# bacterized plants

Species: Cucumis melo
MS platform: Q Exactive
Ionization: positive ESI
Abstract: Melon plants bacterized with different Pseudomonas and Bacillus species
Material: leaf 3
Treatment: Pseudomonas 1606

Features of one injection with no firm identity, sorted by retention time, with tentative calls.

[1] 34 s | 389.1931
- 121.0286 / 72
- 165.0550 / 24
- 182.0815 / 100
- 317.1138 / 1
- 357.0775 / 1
Tentative formulas, best first: C18H33N2O3S2+ (92% of fragment height). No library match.

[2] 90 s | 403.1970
- 83.0494 / 5 <C5H7O+>
- 91.0543 / 3
- 93.0700 / 26 <C7H9+>
- 121.0649 / 100 <C8H9O+>
- 127.0755 / 7 <C7H11O2+>
- 137.0962 / 5 <C9H13O+>
- 139.0753 / 3
- 149.0962 / 4 <C10H13O+>
- 155.1068 / 7 <C9H15O2+>
- 159.1171 / 12 <C12H15+>
- 177.1274 / 4 <C12H17O+>
- 187.1119 / 6 <C13H15O+>
- 205.1226 / 56 <C13H17O2+>
- 223.1332 / 15 <C13H19O3+>
Ion C19H31O9+, likely [M+H]+ of C19H30O9; structure open. Confidence 0.84.

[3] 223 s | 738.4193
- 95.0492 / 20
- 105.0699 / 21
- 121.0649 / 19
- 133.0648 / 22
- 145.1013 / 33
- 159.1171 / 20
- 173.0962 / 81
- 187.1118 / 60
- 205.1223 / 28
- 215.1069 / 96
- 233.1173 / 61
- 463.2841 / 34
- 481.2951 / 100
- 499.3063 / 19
Small ions: 159.1171 C12H15+, 145.1013 C11H13+, 121.0649 C8H9O+, 105.0699 C8H9+, 95.0492 C6H7O+. Tentative formulas, best first: C35H65NO13P+ (100% of fragment height). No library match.

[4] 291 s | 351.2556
- 79.0546 / 31 <C6H7+>
- 81.0701 / 29 <C6H9+>
- 93.0702 / 42 <C7H9+>
- 105.0699 / 41 <C8H9+>
- 119.0854 / 45 <C9H11+>
- 121.1013 / 37 <C9H13+>
- 133.1013 / 44 <C10H13+>
- 135.1171 / 30 <C10H15+>
- 147.1166 / 59 <C11H15+>
- 159.1168 / 30 <C12H15+>
- 161.1328 / 48 <C12H17+>
- 241.1955 / 34 <C18H25+>
- 259.2056 / 100 <C18H27O+ loss of C3H8O3>
- 351.2507 / 38 <C21H35O4+ (precursor)>
A weak lead: MG 18:4, C21H34O4, [M+H]+. Confidence 0.70.

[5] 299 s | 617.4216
- 81.0702 / 13 <C6H9+>
- 83.0858 / 46 <C6H11+>
- 105.0701 / 13 <C8H9+>
- 107.0857 / 24 <C8H11+>
- 119.0857 / 23 <C9H11+>
- 121.1014 / 34 <C9H13+>
- 145.1013 / 25 <C11H13+>
- 151.0756 / 13 <C9H11O2+>
- 165.0912 / 33 <C10H13O2+>
- 169.1016 / 13 <C13H13+>
- 197.1319 / 22 <C15H17+>
- 221.1537 / 50 <C14H21O2+>
- 525.3583 / 73 <C33H49O5+ loss of C7H8>
- 617.4221 / 100 <C40H57O5+ (precursor)>
Ion C40H57O5+, likely [M+H]+ of C40H56O5; structure open. Confidence 0.84.

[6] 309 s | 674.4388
- 80.1139 / 1
- 86.0966 / 11 <C5H12N+>
- 124.9133 / 2
- 125.0000 / 6 <C2H6O4P+>
- 184.0737 / 100 <C5H15NO4P+>
- 551.9128 / 2
- 557.0941 / 2
- 560.8325 / 2
Best ion formula, uncertain: C35H65NO9P+. Likely class: Glycerophospholipids. Confidence 0.90.

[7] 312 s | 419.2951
- 93.0700 / 47 <C7H9+>
- 105.0699 / 61 <C8H9+>
- 107.0856 / 50 <C8H11+>
- 109.0649 / 62 <C7H9O+>
- 119.0856 / 100 <C9H11+>
- 131.0858 / 44 <C10H11+>
- 133.1013 / 68 <C10H13+>
- 143.0859 / 39 <C11H11+>
- 145.1013 / 99 <C11H13+>
- 157.1013 / 74 <C12H13+>
- 159.1171 / 75 <C12H15+>
- 171.1165 / 39 <C13H15+>
- 173.1326 / 39 <C13H17+>
- 183.1170 / 38 <C14H15+>
Best ion formula, uncertain: C29H39O2+. Confidence 0.64.

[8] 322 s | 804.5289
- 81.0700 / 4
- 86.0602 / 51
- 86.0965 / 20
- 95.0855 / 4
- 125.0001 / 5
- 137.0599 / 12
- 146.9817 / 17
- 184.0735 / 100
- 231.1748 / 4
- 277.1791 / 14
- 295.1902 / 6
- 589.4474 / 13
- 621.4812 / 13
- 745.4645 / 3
Small ions: 86.0965 C5H12N+, 86.0602 C4H8NO+. Formula: undetermined. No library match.
